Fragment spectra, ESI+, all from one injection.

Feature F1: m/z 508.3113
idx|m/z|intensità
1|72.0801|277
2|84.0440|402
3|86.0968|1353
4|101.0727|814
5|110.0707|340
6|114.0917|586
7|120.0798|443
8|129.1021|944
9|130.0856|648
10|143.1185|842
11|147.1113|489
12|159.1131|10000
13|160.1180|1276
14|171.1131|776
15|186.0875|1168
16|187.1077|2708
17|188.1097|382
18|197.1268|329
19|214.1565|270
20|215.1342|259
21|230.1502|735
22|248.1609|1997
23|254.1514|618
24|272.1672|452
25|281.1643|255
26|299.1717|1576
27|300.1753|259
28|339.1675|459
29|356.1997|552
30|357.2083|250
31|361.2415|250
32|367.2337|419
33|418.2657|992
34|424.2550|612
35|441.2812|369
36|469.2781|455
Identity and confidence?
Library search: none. Formula: undetermined. Low-mass fragments fit 171.1131 C8H15N2O2+, 159.1131 C7H15N2O2+, 129.1021 C6H13N2O+, 114.0917 C6H12NO+, 86.0968 C5H12N+. It comes off at 4.0 min.

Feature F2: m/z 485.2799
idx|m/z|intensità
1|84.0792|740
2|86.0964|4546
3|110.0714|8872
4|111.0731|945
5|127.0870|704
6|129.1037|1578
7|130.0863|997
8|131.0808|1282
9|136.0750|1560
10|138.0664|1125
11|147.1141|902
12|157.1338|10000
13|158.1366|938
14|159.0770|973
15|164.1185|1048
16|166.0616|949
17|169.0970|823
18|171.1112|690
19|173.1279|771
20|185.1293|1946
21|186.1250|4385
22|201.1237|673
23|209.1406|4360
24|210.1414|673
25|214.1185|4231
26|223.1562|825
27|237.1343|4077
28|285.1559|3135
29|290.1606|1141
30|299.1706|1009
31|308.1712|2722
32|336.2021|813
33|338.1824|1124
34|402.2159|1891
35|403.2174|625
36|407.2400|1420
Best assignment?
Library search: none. Formula: undetermined. Low-mass fragments fit 169.0970 C8H13N2O2+, 164.1185 C9H14N3+, 159.0770 C6H11N2O3+, 157.1338 C8H17N2O+, 138.0664 C6H8N3O+, 130.0863 C6H12NO2+, 127.0870 C6H11N2O+, 110.0714 C5H8N3+, 86.0964 C5H12N+. Commonly read as 110.0714 (histidine immonium), 86.0964 (leucine or isoleucine immonium), though other structures fit. It comes off at 4.2 min.

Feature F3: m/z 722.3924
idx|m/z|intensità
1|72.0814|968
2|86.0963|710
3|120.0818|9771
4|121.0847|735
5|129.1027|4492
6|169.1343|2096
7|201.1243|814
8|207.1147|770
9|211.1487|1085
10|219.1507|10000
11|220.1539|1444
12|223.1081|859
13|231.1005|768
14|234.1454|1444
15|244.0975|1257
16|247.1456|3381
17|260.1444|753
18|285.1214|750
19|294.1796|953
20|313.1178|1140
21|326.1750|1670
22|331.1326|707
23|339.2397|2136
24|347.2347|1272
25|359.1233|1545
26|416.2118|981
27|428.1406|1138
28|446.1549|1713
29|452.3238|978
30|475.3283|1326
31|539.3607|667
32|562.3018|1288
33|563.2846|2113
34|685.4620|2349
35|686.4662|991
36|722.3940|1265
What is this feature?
Best ion formula, uncertain: C42H52N5O6+. It comes off at 4.1 min.
Peaks:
m/z 722.3940 precursor
m/z 563.2846 C31H39N4O6+ loss of C11H13N
m/z 562.3018 C31H40N5O5+ loss of C11H12O
m/z 475.3283 C26H43N4O4+
m/z 452.3238 C23H42N5O4+
m/z 428.1406 C30H20O3+•
m/z 416.2118 C29H26N3+
m/z 359.1233 C18H19N2O6+
m/z 347.2347 C23H29N3+•
m/z 339.2397 C17H31N4O3+
m/z 331.1326 C22H19O3+
m/z 326.1750 C20H24NO3+
m/z 313.1178 C17H17N2O4+
m/z 260.1444 C19H18N+
m/z 244.0975 C14H14NO3+
m/z 234.1454 C9H20N3O4+
m/z 223.1081 C11H15N2O3+
m/z 211.1487 C16H19+
m/z 201.1243 C9H17N2O3+
m/z 169.1343 C9H17N2O+
m/z 129.1027 C6H13N2O+
m/z 120.0818 C8H10N+
m/z 86.0963 C5H12N+
m/z 72.0814 C4H10N+

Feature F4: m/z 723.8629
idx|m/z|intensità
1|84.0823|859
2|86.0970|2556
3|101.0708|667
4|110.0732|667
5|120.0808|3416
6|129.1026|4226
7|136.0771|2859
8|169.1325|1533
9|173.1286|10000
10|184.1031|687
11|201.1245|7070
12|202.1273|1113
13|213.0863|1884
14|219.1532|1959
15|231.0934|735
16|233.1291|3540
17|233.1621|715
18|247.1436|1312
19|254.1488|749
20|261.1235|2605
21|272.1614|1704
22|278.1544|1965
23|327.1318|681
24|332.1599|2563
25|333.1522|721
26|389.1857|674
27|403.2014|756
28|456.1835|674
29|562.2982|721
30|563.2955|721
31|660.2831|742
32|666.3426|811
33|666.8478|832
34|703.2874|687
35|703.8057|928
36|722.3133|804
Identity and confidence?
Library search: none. Formula: undetermined. Low-mass fragments fit 173.1286 C8H17N2O2+, 129.1026 C6H13N2O+, 120.0808 C8H10N+, 101.0708 C4H9N2O+, 86.0970 C5H12N+. Commonly read as 120.0808 (phenylalanine immonium), 86.0970 (leucine or isoleucine immonium), though other structures fit. It comes off at 4.1 min.

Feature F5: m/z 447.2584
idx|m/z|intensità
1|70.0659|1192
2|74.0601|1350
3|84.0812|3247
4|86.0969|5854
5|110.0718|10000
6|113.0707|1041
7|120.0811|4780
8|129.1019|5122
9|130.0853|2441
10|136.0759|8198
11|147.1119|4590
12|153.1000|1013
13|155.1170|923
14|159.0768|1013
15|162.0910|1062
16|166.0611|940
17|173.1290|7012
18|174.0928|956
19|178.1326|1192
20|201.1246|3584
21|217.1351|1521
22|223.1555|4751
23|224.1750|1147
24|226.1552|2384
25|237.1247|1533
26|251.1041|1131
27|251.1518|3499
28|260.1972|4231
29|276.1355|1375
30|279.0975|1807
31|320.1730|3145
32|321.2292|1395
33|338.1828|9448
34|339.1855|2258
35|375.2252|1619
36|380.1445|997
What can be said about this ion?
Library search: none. Formula: undetermined. Low-mass fragments fit 173.1290 C8H17N2O2+, 162.0910 C10H12NO+, 159.0768 C6H11N2O3+, 136.0759 C8H10NO+, 129.1019 C6H13N2O+, 120.0811 C8H10N+, 113.0707 C5H9N2O+, 110.0718 C5H8N3+, 86.0969 C5H12N+, 84.0812 C5H10N+, 74.0601 C3H8NO+. Commonly read as 136.0759 (tyrosine immonium), 120.0811 (phenylalanine immonium), 110.0718 (histidine immonium), though other structures fit. It comes off at 4.2 min.

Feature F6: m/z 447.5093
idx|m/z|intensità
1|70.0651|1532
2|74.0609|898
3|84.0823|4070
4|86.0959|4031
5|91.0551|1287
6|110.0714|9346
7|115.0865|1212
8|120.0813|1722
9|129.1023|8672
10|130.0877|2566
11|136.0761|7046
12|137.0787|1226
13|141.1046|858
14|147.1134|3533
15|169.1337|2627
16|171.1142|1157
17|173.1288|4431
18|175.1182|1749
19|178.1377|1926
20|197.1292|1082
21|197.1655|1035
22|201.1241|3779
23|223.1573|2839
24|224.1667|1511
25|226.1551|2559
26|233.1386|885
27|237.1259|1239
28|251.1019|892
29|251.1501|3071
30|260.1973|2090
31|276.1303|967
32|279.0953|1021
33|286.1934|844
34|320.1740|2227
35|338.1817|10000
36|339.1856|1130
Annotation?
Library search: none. Formula: undetermined. Low-mass fragments fit 173.1288 C8H17N2O2+, 169.1337 C9H17N2O+, 136.0761 C8H10NO+, 129.1023 C6H13N2O+, 120.0813 C8H10N+, 115.0865 C5H11N2O+, 110.0714 C5H8N3+, 86.0959 C5H12N+, 70.0651 C4H8N+. Commonly read as 136.0761 (tyrosine immonium), 120.0813 (phenylalanine immonium), 110.0714 (histidine immonium), though other structures fit. It comes off at 4.3 min.

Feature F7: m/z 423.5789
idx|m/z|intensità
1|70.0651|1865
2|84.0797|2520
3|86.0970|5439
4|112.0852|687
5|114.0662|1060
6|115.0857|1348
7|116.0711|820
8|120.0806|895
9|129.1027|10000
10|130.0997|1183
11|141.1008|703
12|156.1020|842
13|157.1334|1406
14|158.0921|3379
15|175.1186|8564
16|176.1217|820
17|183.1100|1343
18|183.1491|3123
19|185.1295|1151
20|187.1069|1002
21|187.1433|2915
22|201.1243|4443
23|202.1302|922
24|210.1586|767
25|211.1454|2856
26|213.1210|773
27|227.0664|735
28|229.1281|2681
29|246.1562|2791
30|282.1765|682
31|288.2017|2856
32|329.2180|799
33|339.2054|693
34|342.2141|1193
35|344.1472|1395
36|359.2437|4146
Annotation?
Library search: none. Formula: undetermined. Low-mass fragments fit 158.0921 C6H12N3O2+, 157.1334 C8H17N2O+, 156.1020 C8H14NO2+, 129.1027 C6H13N2O+, 120.0806 C8H10N+, 116.0711 C5H10NO2+, 114.0662 C4H8N3O+, 86.0970 C5H12N+, 70.0651 C4H8N+. Commonly read as 86.0970 (leucine or isoleucine immonium), 70.0651 (proline immonium), though other structures fit. It comes off at 3.9 min.

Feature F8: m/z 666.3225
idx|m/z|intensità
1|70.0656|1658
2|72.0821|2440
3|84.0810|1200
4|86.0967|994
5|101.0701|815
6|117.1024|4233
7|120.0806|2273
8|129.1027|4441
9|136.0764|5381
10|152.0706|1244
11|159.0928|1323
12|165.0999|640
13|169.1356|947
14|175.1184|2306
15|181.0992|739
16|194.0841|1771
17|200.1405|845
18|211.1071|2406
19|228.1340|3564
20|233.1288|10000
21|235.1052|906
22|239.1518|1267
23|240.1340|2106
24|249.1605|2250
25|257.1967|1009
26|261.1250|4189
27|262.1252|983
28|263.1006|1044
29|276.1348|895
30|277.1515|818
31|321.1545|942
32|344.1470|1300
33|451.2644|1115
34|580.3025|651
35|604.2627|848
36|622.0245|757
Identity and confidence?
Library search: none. Formula: undetermined. Low-mass fragments fit 152.0706 C8H10NO2+, 129.1027 C6H13N2O+, 120.0806 C8H10N+, 117.1024 C5H13N2O+, 86.0967 C5H12N+, 84.0810 C5H10N+, 70.0656 C4H8N+. Commonly read as 120.0806 (phenylalanine immonium), 70.0656 (proline immonium), though other structures fit. It comes off at 4.3 min.

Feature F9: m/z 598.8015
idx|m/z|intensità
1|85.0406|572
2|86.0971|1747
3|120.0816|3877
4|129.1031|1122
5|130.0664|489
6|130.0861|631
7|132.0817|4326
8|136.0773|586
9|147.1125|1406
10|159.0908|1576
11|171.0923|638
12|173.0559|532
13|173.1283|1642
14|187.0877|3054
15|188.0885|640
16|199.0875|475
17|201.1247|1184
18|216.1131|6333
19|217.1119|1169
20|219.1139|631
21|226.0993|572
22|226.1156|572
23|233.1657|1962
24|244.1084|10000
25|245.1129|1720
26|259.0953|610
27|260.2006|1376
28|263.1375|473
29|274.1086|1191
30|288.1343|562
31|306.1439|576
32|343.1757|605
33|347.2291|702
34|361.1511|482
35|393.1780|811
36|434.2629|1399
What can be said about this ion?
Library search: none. Formula: undetermined. Low-mass fragments fit 173.1283 C8H17N2O2+, 173.0559 C6H9N2O4+, 147.1125 C6H15N2O2+, 130.0861 C6H12NO2+. It comes off at 4.1 min.

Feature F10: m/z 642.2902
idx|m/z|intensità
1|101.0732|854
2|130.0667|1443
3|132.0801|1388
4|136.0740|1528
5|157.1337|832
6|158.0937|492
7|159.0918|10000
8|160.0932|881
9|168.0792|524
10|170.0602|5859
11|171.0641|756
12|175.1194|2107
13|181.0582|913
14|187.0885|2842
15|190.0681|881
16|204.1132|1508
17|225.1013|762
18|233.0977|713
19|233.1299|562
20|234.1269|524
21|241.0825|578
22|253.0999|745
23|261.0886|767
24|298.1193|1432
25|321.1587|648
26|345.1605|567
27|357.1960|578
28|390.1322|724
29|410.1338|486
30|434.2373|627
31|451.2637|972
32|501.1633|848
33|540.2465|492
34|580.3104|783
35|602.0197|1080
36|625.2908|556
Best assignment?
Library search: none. Formula: undetermined. Low-mass fragments fit 159.0918 C10H11N2+, 157.1337 C8H17N2O+. Commonly read as 159.0918 (tryptophan immonium), though other structures fit. It comes off at 3.9 min.

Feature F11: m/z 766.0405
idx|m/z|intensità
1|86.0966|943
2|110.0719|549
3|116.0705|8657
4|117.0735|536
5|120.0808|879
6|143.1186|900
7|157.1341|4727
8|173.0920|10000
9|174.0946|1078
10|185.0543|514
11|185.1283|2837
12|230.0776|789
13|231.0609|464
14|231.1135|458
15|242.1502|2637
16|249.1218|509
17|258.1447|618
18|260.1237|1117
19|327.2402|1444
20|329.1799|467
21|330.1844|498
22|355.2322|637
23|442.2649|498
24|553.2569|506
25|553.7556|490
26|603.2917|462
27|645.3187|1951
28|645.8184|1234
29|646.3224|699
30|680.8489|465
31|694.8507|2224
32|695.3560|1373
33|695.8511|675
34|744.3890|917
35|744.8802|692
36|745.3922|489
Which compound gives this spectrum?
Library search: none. Formula: undetermined. Low-mass fragments fit 173.0920 C7H13N2O3+, 157.1341 C8H17N2O+, 120.0808 C8H10N+, 116.0705 C5H10NO2+, 86.0966 C5H12N+. It comes off at 4.2 min.

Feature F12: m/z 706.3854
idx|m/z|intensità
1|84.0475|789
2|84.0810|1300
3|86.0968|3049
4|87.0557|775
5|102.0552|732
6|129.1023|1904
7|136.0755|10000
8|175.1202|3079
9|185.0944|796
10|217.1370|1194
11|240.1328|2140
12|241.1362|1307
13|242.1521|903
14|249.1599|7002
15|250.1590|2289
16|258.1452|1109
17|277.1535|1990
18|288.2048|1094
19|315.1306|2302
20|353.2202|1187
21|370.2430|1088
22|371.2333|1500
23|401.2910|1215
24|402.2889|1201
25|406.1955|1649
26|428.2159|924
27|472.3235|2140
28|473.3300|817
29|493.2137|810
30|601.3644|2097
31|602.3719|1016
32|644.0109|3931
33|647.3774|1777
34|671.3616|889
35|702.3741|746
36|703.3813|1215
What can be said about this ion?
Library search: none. Formula: undetermined. Low-mass fragments fit 136.0755 C8H10NO+, 129.1023 C6H13N2O+, 102.0552 C4H8NO2+, 87.0557 C3H7N2O+, 86.0968 C5H12N+, 84.0810 C5H10N+. Commonly read as 136.0755 (tyrosine immonium), 86.0968 (leucine or isoleucine immonium), though other structures fit. It comes off at 3.9 min.

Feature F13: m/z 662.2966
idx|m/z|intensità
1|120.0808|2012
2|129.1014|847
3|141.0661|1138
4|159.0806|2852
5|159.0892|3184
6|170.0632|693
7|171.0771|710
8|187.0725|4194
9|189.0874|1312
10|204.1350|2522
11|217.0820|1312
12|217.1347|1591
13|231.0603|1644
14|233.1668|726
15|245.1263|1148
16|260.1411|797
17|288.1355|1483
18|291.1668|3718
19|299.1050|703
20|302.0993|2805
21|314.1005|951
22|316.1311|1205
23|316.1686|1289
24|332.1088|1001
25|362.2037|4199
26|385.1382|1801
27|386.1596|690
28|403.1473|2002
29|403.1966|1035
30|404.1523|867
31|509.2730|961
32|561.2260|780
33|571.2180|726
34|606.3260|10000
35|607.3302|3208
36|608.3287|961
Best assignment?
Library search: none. Formula: undetermined. Low-mass fragments fit 141.0661 C6H9N2O2+, 120.0808 C8H10N+. Commonly read as 120.0808 (phenylalanine immonium), though other structures fit. It comes off at 3.9 min.

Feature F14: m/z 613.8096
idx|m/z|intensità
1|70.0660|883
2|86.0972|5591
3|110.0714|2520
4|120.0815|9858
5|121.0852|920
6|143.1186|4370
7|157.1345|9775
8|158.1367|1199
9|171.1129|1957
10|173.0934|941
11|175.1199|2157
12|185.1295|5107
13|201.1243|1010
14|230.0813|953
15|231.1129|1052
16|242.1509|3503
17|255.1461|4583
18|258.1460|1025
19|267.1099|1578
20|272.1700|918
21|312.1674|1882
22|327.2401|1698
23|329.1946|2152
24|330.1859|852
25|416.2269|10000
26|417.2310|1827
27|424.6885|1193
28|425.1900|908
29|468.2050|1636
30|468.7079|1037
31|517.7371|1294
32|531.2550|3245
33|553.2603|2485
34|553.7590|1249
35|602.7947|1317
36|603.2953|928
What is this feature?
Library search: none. Formula: undetermined. Low-mass fragments fit 171.1129 C8H15N2O2+, 110.0714 C5H8N3+. Commonly read as 110.0714 (histidine immonium), though other structures fit. It comes off at 4.1 min.

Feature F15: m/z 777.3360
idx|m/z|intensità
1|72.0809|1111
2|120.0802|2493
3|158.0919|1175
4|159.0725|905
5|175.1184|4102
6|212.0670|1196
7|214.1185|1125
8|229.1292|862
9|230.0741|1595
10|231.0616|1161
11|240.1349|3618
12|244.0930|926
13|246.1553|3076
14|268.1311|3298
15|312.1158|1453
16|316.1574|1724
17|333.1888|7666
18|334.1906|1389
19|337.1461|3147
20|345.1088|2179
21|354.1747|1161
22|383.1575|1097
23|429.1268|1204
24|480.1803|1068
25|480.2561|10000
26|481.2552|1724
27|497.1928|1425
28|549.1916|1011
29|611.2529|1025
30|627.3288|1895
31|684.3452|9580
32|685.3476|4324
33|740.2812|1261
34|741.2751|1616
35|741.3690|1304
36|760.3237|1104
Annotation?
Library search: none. Formula: undetermined. Low-mass fragments fit 120.0802 C8H10N+, 72.0809 C4H10N+. Commonly read as 120.0802 (phenylalanine immonium), though other structures fit. It comes off at 4.0 min.

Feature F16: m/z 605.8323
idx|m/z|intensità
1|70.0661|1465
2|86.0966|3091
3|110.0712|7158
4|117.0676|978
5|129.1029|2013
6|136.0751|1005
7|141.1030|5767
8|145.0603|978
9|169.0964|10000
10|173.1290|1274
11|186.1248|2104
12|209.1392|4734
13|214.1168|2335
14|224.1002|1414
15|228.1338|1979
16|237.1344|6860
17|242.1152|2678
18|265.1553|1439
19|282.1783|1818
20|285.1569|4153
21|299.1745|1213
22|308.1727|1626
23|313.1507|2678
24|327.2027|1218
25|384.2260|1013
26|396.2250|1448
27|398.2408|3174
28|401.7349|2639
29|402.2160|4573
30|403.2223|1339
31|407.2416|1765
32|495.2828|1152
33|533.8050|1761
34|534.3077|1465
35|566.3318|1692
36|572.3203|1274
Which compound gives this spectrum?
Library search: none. Formula: undetermined. Low-mass fragments fit 173.1290 C8H17N2O2+, 145.0603 C5H9N2O3+, 110.0712 C5H8N3+, 86.0966 C5H12N+. Commonly read as 110.0712 (histidine immonium), 86.0966 (leucine or isoleucine immonium), though other structures fit. It comes off at 4.3 min.

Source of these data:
Organism or sample type: Homo sapiens
Mass spectrometer: maXis
Study design: Plasma from people with and without HIV, with and without major depressive disorder (MDD), was analysed to test a low-biomass protocol. Groups cross HIV status, AIDS status and MDD history, with extraction blanks run on two plates.
Material: blood plasma
Mdd onset: Before HIV
Clinical group: HIV+, Current MDD
Study: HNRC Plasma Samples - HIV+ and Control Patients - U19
